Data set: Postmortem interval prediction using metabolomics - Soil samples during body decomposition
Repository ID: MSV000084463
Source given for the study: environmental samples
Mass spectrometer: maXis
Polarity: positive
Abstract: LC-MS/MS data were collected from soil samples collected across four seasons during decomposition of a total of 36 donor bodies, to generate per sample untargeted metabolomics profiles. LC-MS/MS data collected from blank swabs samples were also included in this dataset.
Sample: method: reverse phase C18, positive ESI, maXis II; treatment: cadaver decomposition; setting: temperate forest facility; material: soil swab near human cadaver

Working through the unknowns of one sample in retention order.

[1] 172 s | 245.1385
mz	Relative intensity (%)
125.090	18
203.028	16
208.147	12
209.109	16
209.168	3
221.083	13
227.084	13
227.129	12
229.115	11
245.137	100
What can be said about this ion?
Best ion formula, uncertain: C12H21O5+. This scan alone may not settle the call.

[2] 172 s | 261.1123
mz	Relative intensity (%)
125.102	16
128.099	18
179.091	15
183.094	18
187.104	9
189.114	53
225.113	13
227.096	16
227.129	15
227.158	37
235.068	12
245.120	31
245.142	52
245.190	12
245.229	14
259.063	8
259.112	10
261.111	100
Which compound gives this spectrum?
Best ion formula, uncertain: C13H18NaO4+. Another ion of the same compound would help confirm this. Some main peaks are unassigned, so the spectrum may be mixed.

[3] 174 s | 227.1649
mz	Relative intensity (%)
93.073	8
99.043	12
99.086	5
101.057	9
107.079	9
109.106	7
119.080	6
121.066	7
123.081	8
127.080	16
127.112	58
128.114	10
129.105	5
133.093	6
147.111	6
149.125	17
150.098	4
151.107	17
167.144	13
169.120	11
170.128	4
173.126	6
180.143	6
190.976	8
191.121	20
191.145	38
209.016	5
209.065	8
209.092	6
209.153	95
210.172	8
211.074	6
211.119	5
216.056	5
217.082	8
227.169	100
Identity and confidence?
Precursor loses H2O to 209.153, 2 H2O to 191.145, C2H4O2 to 167.144. Tentative formulas, best first: C13H23O3+, score 0.90. Assuming C13H23O3+: assigned ions: 209.153 C13H21O2+, 191.145 C13H19O+, 169.120 C10H17O2+, 167.144 C11H19O+, 127.112 C8H15O+, 123.081 C8H11O+, 121.066 C8H9O+, 99.043 C5H7O2+. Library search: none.

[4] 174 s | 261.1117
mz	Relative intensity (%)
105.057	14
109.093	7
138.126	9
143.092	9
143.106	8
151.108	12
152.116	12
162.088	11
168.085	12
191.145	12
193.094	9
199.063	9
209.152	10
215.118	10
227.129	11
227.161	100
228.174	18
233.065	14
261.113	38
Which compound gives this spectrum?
Best ion formula, uncertain: C13H18NaO4+. Another ion of the same compound would help confirm this. Some main peaks are unassigned, so the spectrum may be mixed.

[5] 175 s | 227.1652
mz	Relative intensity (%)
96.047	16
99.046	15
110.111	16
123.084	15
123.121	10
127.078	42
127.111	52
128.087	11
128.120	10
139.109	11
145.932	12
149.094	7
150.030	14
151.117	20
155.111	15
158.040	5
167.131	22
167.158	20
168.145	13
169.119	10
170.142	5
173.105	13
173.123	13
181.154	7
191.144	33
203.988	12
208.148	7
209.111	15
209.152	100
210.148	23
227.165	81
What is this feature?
Best ion formula, uncertain: C13H23O3+.

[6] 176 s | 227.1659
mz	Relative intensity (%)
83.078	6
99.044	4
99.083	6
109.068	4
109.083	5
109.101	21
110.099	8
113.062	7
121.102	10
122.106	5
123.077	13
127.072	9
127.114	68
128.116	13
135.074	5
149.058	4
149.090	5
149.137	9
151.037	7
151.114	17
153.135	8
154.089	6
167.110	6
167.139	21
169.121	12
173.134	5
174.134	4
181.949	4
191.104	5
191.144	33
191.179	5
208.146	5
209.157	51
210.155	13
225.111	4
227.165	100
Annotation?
Best ion formula, uncertain: C13H23O3+. This scan alone may not settle the call.

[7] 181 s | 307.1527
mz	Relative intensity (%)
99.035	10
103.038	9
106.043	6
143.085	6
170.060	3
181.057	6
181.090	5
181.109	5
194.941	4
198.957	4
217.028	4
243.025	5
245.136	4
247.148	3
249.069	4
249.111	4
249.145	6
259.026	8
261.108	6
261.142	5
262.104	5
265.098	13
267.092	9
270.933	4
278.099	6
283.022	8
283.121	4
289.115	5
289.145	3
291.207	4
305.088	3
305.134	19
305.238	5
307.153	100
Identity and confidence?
Precursor loses H2O to 289.145. By mass alone: 103.038 C4H7O3+. No confident formula. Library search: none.

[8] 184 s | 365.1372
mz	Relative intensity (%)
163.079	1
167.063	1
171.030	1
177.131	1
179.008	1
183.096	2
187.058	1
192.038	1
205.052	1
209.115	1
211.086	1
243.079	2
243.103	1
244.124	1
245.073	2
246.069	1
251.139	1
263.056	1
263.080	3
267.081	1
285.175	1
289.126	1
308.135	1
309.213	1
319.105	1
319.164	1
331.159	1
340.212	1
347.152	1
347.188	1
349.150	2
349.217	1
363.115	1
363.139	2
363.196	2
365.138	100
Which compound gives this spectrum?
Best ion formula, uncertain: C20H22NaO5+. Another ion of the same compound would help confirm this.

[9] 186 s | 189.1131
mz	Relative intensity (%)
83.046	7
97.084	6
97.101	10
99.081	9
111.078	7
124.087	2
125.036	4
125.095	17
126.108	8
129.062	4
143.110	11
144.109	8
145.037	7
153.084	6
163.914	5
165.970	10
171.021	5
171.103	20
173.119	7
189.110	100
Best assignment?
Ion C9H17O4+, likely [M+H]+ of C9H16O4; structure open.

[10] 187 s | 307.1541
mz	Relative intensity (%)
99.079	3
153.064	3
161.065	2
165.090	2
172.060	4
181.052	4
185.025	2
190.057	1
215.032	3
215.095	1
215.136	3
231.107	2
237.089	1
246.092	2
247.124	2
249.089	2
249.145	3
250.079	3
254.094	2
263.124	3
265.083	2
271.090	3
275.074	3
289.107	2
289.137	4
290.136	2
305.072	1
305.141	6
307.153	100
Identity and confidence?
Best ion formula, uncertain: C17H23O5+. The call may need more than this one scan.

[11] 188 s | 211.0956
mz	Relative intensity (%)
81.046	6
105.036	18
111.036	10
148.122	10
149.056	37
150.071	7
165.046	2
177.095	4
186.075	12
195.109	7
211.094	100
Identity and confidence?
The ion is C11H15O4+. This scan alone may not settle the call.

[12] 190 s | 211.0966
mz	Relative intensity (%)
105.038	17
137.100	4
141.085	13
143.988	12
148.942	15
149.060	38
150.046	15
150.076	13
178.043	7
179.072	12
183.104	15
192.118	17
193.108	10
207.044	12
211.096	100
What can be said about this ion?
Tentatively 2-(2-Hydroxyethoxy)ethyl benzoate, O=C(OCCOCCO)c1ccccc1 (C11H14O4, [M+H]+).

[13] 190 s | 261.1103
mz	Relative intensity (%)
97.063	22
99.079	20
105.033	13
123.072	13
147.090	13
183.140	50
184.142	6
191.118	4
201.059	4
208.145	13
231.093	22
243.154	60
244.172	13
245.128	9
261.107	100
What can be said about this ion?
The ion is C13H18NaO4+. Another ion of the same compound would help confirm this.

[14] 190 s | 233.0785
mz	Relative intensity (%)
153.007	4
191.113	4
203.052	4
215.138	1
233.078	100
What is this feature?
Best ion formula, uncertain: C11H14NaO4+. Another ion of the same compound would help confirm this.

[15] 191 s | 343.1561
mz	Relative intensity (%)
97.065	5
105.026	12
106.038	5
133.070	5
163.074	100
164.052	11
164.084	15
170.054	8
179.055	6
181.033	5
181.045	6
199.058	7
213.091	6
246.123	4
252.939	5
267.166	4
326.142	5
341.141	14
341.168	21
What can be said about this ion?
[M+H]+ of C20H22O5; a weak lead is Di(propylene glycol) dibenzoate, CC(COCC(C)OC(=O)c1ccccc1)OC(=O)c1ccccc1 or something close to it. This scan alone may not settle the call. (p = 0.69).
Assigned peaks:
- 97.065 = C6H9O+
- 163.074 = C10H11O2+
- 199.058 = C9H11O5+
- 213.091 = C14H13O2+
Possible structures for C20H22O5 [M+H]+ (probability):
- 35% Di(propylene glycol) dibenzoate, CC(COCC(C)OC(=O)c1ccccc1)OC(=O)c1ccccc1
- 4% 2-(2-benzoyloxypropoxy)propyl benzoate, CC(COC(=O)c1ccccc1)OCC(C)OC(=O)c1ccccc1
- 3% 3-(2-benzoyloxypropoxy)propyl benzoate, CC(COCCCOC(=O)c1ccccc1)OC(=O)c1ccccc1
- 58% not listed

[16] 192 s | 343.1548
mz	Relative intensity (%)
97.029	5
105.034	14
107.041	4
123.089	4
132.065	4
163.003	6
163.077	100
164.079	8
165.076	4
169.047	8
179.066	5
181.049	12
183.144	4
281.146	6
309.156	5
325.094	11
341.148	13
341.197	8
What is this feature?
[M+H]+ of C20H22O5; probably Di(propylene glycol) dibenzoate, CC(COCC(C)OC(=O)c1ccccc1)OC(=O)c1ccccc1 or a near isomer. (p = 0.75).
Assigned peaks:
- 97.029 = C5H5O2+
- 105.034 = C7H5O+
- 163.077 = C10H11O2+
- 165.076 = C6H13O5+
- 181.049 = C9H9O4+
Possible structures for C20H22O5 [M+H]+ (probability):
- 43% Di(propylene glycol) dibenzoate, CC(COCC(C)OC(=O)c1ccccc1)OC(=O)c1ccccc1
- 3% 2-(2-benzoyloxypropoxy)propyl benzoate, CC(COC(=O)c1ccccc1)OCC(C)OC(=O)c1ccccc1
- 54% not listed
